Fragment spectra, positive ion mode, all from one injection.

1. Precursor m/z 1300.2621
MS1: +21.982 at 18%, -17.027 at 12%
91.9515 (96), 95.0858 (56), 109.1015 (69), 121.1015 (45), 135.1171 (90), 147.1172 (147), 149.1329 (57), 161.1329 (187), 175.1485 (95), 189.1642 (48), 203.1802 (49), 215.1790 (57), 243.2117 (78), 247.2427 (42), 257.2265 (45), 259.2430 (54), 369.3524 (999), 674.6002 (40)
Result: Fragments with one fitting formula: 161.1329 C12H17+, 149.1329 C11H17+, 147.1172 C11H15+, 135.1171 C10H15+, 109.1015 C8H13+, 95.0858 C7H11+. Formula: undetermined. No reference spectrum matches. Retention 22.0 min. Energy setting: 27.5.

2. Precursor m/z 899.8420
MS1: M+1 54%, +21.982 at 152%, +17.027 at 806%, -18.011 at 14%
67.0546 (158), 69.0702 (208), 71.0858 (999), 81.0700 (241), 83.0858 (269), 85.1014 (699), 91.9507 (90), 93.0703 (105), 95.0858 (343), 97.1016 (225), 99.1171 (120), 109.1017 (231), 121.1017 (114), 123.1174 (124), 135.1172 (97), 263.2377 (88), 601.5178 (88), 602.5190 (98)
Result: Ion formula probably C59H111O5+. This ion alone may not settle the call. Retention 21.9 min. Energy setting: 27.5.
Peak formulas, by exact mass: 67.0546: C5H7+ | 69.0702: C5H9+ | 71.0858: C5H11+ | 81.0700: C6H9+ | 83.0858: C6H11+ | 85.1014: C6H13+ | 93.0703: C7H9+ | 95.0858: C7H11+ | 97.1016: C7H13+ | 99.1171: C7H15+ | 109.1017: C8H13+ | 121.1017: C9H13+ | 123.1174: C9H15+ | 135.1172: C10H15+ | 263.2377: C18H31O+ | 601.5178: C39H69O4+

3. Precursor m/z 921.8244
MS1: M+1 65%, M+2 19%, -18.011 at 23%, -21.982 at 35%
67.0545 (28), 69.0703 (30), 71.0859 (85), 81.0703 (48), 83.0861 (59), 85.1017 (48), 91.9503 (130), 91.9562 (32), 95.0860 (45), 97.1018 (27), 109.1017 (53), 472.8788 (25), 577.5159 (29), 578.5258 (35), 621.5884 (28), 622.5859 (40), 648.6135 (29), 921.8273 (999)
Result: Ion formula probably C59H110NaO5+. This ion alone may not settle the call. Retention 22.0 min. Energy setting: 27.5.
Peak formulas, by exact mass: 67.0545: C5H7+ | 69.0703: C5H9+ | 71.0859: C5H11+ | 81.0703: C6H9+ | 83.0861: C6H11+ | 85.1017: C6H13+ | 95.0860: C7H11+ | 97.1018: C7H13+ | 109.1017: C8H13+ | 577.5159: C35H70NaO4+ | 621.5884: C40H77O4+ | 921.8273: precursor

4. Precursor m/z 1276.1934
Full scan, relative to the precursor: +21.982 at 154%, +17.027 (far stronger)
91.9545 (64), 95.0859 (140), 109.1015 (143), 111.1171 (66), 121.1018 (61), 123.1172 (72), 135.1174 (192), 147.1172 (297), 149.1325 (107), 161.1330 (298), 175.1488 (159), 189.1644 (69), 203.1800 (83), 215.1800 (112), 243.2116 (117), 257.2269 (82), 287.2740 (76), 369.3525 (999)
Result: Fragments with one fitting formula: 161.1330 C12H17+, 149.1325 C11H17+, 147.1172 C11H15+, 135.1174 C10H15+, 123.1172 C9H15+, 121.1018 C9H13+, 111.1171 C8H15+, 109.1015 C8H13+, 95.0859 C7H11+. Formula: undetermined. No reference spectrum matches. Retention 22.0 min. Energy setting: 27.5.

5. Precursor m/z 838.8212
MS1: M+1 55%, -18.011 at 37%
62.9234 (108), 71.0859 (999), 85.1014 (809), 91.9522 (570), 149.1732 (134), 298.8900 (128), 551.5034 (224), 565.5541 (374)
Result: Ion formula probably C53H108NO5+. Retention 22.0 min. Energy setting: 27.5.
Peak formulas, by exact mass: 71.0859: C5H11+ | 85.1014: C6H13+ | 565.5541: C37H73O3+

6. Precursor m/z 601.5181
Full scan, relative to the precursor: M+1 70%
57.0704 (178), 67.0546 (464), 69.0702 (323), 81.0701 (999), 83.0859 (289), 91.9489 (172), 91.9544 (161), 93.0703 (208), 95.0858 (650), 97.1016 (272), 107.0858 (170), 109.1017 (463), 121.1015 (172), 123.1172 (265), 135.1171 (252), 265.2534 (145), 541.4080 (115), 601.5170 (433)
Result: Likely formula C39H70O5 ([M+H-H2O]+, ion C39H69O4+). Retention 21.9 min. Energy setting: 27.5.
Peak formulas, by exact mass: 57.0704: C4H9+ | 67.0546: C5H7+ | 69.0702: C5H9+ | 81.0701: C6H9+ | 83.0859: C6H11+ | 93.0703: C7H9+ | 95.0858: C7H11+ | 97.1016: C7H13+ | 107.0858: C8H11+ | 109.1017: C8H13+ | 121.1015: C9H13+ | 123.1172: C9H15+ | 135.1171: C10H15+ | 265.2534: C18H33O+ | 601.5170: precursor

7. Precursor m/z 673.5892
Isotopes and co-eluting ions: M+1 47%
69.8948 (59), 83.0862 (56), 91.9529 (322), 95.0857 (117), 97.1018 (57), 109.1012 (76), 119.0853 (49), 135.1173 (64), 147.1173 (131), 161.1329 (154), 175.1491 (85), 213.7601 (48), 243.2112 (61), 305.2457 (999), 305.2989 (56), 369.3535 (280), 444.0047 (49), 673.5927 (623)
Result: Likely formula C45H78O2 ([M+Na]+, ion C45H78NaO2+). Retention 21.9 min. Energy setting: 27.5.
Peak formulas, by exact mass: 83.0862: C6H11+ | 95.0857: C7H11+ | 97.1018: C7H13+ | 109.1012: C8H13+ | 119.0853: C9H11+ | 135.1173: C10H15+ | 147.1173: C11H15+ | 161.1329: C12H17+ | 175.1491: C13H19+ | 243.2112: C18H27+ | 305.2457: C18H34NaO2+ | 369.3535: C27H45+ | 673.5927: precursor

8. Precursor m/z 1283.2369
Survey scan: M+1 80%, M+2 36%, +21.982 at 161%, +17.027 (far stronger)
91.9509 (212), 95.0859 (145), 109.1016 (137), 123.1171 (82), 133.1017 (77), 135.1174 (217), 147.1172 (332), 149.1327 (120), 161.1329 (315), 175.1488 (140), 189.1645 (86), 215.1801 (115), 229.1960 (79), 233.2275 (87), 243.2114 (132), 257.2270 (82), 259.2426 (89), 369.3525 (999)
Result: Fragments with one fitting formula: 161.1329 C12H17+, 149.1327 C11H17+, 147.1172 C11H15+, 135.1174 C10H15+, 133.1017 C10H13+, 123.1171 C9H15+, 109.1016 C8H13+, 95.0859 C7H11+. Formula: undetermined. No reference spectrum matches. Retention 22.0 min. Energy setting: 27.5.

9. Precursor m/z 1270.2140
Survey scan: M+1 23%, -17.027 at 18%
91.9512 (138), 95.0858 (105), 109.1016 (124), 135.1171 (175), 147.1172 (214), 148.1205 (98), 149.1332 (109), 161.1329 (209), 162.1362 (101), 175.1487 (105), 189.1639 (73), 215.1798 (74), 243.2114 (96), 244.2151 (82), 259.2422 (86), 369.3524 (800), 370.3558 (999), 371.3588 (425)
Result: Fragments with one fitting formula: 161.1329 C12H17+, 149.1332 C11H17+, 147.1172 C11H15+, 135.1171 C10H15+, 109.1016 C8H13+, 95.0858 C7H11+. Formula: undetermined. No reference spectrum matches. Retention 22.0 min. Energy setting: 27.5.

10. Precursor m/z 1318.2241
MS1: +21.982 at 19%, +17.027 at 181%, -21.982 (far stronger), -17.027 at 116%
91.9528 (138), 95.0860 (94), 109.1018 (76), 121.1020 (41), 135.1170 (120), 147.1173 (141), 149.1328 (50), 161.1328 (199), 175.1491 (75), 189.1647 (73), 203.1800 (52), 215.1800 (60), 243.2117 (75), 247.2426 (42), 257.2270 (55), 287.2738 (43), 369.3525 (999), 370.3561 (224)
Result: Fragments with one fitting formula: 161.1328 C12H17+, 149.1328 C11H17+, 147.1173 C11H15+, 135.1170 C10H15+, 109.1018 C8H13+, 95.0860 C7H11+. Formula: undetermined. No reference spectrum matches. Retention 22.0 min. Energy setting: 27.5.

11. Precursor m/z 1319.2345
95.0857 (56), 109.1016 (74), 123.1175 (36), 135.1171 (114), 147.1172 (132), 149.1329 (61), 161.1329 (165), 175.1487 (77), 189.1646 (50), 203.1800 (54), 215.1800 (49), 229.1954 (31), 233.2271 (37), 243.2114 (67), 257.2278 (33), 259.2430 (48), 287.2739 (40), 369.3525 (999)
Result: Tentatively the lipid CE 18:1 (C45H78O2, [2M+NH4]+). This ion alone may not settle the call. Retention 22.0 min. Energy setting: 27.5.
Peak formulas, by exact mass: 95.0857: C7H11+ | 109.1016: C8H13+ | 135.1171: C10H15+ | 147.1172: C11H15+ | 149.1329: C11H17+ | 161.1329: C12H17+ | 175.1487: C13H19+ | 189.1646: C14H21+ | 203.1800: C15H23+ | 215.1800: C16H23+ | 243.2114: C18H27+ | 259.2430: C19H31+ | 287.2739: C21H35+ | 369.3525: C27H45+

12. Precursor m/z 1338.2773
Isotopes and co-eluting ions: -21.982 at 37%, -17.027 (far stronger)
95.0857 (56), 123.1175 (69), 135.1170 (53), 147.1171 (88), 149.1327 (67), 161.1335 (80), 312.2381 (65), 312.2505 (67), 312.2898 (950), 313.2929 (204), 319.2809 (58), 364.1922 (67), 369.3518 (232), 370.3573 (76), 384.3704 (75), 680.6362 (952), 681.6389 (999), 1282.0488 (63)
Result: Fragments with one fitting formula: 161.1335 C12H17+, 149.1327 C11H17+, 147.1171 C11H15+, 135.1170 C10H15+, 123.1175 C9H15+, 95.0857 C7H11+. Formula: undetermined. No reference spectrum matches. Retention 21.9 min. Energy setting: 27.5.

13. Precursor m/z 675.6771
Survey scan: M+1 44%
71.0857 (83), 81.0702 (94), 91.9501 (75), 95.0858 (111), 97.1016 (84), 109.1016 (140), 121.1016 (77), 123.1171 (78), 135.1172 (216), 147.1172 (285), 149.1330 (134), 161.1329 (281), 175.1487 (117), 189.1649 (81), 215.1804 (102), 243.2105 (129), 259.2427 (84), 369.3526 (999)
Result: Fragments with one fitting formula: 161.1329 C12H17+, 149.1330 C11H17+, 147.1172 C11H15+, 135.1172 C10H15+, 123.1171 C9H15+, 121.1016 C9H13+, 109.1016 C8H13+, 97.1016 C7H13+, 95.0858 C7H11+, 81.0702 C6H9+, 71.0857 C5H11+. Formula candidates: C49H87+ (96% of fragment height); C44H87N2O2+ (96% of fragment height). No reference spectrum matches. Retention 21.9 min. Energy setting: 27.5.

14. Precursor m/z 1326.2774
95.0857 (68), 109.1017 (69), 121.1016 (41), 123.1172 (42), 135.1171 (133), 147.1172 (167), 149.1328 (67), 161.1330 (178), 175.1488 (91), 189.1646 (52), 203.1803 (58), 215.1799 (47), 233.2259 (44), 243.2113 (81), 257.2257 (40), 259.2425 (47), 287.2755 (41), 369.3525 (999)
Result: Fragments with one fitting formula: 161.1330 C12H17+, 149.1328 C11H17+, 147.1172 C11H15+, 135.1171 C10H15+, 109.1017 C8H13+, 95.0857 C7H11+. Formula: undetermined. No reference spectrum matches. Retention 21.9 min. Energy setting: 27.5.

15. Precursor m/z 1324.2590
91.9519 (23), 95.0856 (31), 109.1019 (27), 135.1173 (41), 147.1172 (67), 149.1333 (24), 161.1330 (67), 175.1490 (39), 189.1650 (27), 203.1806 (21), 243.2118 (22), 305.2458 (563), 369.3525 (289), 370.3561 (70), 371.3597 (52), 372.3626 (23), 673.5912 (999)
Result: Fragments with one fitting formula: 161.1330 C12H17+, 147.1172 C11H15+. Formula: undetermined. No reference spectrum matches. The spectrum may be mixed. Retention 21.9 min. Energy setting: 27.5.

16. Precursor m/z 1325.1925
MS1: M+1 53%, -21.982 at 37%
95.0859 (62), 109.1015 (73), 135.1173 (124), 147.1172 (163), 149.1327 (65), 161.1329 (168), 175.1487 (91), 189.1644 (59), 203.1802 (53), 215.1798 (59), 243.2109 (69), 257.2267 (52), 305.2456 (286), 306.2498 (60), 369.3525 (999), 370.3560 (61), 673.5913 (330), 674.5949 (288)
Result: Ion formula probably C90H156NaO4+. What was isolated is the M+1 isotope of that ion. Retention 21.9 min. Energy setting: 27.5.

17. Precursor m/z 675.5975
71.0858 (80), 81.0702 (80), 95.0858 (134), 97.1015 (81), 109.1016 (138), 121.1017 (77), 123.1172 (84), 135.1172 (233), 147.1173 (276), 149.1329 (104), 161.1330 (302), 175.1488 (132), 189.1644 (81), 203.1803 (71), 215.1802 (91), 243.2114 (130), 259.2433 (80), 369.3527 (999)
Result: Ion formula probably C45H78NaO2+. What was isolated is the M+2 isotope of that ion. The spectrum may be mixed. Retention 21.9 min. Energy setting: 27.5.

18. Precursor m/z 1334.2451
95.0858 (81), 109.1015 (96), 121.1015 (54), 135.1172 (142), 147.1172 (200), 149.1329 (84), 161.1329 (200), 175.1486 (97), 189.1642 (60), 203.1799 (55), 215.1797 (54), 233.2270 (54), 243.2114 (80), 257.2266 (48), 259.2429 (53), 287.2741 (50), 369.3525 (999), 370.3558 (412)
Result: Fragments with one fitting formula: 161.1329 C12H17+, 149.1329 C11H17+, 147.1172 C11H15+, 135.1172 C10H15+, 121.1015 C9H13+, 109.1015 C8H13+, 95.0858 C7H11+. Formula: undetermined. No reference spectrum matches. The spectrum may be mixed. Retention 21.9 min. Energy setting: 27.5.

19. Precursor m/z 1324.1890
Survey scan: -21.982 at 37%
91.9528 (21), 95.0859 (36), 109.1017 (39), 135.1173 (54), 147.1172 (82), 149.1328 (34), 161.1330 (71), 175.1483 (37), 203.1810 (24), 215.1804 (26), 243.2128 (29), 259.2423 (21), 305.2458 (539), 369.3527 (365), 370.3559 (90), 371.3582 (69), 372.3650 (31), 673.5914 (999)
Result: Ion formula probably C90H156NaO4+. Some main peaks are unassigned, so the spectrum may be mixed. Retention 21.9 min. Energy setting: 27.5.

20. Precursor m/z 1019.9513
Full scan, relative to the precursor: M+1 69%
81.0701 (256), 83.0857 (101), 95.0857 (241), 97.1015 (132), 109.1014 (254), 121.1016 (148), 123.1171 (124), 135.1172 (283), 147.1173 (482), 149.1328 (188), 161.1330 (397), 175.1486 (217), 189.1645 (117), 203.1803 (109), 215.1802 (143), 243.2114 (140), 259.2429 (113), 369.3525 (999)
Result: Fragments with one fitting formula: 161.1330 C12H17+, 149.1328 C11H17+, 147.1173 C11H15+, 135.1172 C10H15+, 123.1171 C9H15+, 121.1016 C9H13+, 109.1014 C8H13+, 97.1015 C7H13+, 95.0857 C7H11+, 83.0857 C6H11+, 81.0701 C6H9+. Formula: undetermined. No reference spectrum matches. Retention 22.0 min. Energy setting: 27.5.

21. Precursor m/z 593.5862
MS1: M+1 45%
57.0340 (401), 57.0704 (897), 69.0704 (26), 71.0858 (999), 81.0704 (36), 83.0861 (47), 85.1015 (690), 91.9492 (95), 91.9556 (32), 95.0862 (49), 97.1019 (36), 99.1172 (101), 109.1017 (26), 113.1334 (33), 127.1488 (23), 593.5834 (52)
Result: Formula candidates: C39H77O3+ (91% of fragment height). Top candidate: [M+H]+ of C39H76O3. Assuming C39H77O3+: main product ions: 99.1172 C7H15+, 95.0862 C7H11+, 85.1015 C6H13+, 83.0861 C6H11+, 71.0858 C5H11+, 57.0704 C4H9+, 57.0340 C3H5O+. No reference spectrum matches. Retention 22.0 min. Energy setting: 27.5.

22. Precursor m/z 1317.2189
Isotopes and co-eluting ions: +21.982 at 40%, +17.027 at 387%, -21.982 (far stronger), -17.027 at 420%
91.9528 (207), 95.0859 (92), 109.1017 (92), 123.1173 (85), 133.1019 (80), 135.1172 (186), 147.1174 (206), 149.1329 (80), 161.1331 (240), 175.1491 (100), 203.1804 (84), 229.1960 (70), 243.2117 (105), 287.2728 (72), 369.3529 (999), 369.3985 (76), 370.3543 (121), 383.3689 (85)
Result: Fragments with one fitting formula: 161.1331 C12H17+, 149.1329 C11H17+, 147.1174 C11H15+, 135.1172 C10H15+, 133.1019 C10H13+, 123.1173 C9H15+, 109.1017 C8H13+, 95.0859 C7H11+. Formula: undetermined. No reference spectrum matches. Retention 22.0 min. Energy setting: 27.5.

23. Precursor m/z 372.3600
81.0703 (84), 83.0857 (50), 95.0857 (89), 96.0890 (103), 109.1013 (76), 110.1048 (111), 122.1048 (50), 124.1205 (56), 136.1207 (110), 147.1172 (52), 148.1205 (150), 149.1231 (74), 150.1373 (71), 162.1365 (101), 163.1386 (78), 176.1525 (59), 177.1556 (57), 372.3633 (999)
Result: Fragments with one fitting formula: 147.1172 C11H15+, 109.1013 C8H13+, 95.0857 C7H11+, 83.0857 C6H11+, 81.0703 C6H9+. Formula: undetermined. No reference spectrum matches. Retention 21.9 min. Energy setting: 27.5.

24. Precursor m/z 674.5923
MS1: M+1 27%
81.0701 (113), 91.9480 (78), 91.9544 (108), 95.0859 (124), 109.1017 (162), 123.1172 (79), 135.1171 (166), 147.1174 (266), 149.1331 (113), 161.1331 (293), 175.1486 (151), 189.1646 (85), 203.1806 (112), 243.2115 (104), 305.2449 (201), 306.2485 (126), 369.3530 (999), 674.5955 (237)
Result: Probably CE 18:1, C45H78O2, as [M+Na]+. What was isolated is the M+1 isotope of that ion. Retention 21.9 min. Energy setting: 27.5.

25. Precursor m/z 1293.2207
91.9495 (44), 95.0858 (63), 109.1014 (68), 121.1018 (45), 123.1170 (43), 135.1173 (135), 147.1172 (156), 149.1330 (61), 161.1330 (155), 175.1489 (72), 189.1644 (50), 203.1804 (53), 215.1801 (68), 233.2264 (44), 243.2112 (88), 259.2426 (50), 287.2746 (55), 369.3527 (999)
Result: Fragments with one fitting formula: 161.1330 C12H17+, 149.1330 C11H17+, 147.1172 C11H15+, 135.1173 C10H15+, 109.1014 C8H13+, 95.0858 C7H11+. Formula: undetermined. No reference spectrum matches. Retention 22.0 min. Energy setting: 27.5.

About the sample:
Source: Mus musculus
Acquired on: Thermo Q Exactive Orbitrap
Sample: medium: control diet; treatment: vehicle; material: blood plasma; chromatography: Reversed phase; Thermo Acclaim C30 (150 x 2.1mm,3um); sample source: Plasma
Dataset: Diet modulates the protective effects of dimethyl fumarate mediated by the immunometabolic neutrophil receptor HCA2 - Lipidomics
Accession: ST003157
